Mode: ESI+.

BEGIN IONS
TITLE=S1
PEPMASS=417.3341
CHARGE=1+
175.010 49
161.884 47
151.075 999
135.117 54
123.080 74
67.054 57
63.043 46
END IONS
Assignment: Fragments with one fitting formula: 135.117 C10H15+, 123.080 C8H11O+, 67.054 C5H7+. Tentative formulas, best first: C25H46NaO3+ (score 0.08, explains 73%). tR 9.0 min.

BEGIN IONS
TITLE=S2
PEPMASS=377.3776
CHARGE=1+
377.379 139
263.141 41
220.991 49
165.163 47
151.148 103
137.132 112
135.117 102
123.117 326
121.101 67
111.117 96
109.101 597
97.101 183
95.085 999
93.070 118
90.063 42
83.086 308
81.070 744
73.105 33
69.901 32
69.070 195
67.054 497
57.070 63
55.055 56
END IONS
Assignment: Tentative formulas, best first: C26H49O+ (score 0.90, explains 87%). If C26H49O+: fragments: 165.163 C12H21+, 151.148 C11H19+, 137.132 C10H17+, 135.117 C10H15+, 123.117 C9H15+, 111.117 C8H15+, 109.101 C8H13+, 97.101 C7H13+, 95.085 C7H11+, 93.070 C7H9+, 83.086 C6H11+, 81.070 C6H9+, 69.070 C5H9+, 67.054 C5H7+, 57.070 C4H9+, 55.055 C4H7+. tR 9.1 min.

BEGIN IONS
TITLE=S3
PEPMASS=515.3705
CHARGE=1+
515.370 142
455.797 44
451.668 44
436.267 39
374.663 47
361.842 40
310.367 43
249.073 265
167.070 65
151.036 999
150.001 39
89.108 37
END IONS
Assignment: Tentative formulas, best first: C30H52NaO5+ (score 0.14, explains 52%). tR 9.6 min.

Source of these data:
Source given for the study: environmental samples
Instrument: Q Exactive
Preparation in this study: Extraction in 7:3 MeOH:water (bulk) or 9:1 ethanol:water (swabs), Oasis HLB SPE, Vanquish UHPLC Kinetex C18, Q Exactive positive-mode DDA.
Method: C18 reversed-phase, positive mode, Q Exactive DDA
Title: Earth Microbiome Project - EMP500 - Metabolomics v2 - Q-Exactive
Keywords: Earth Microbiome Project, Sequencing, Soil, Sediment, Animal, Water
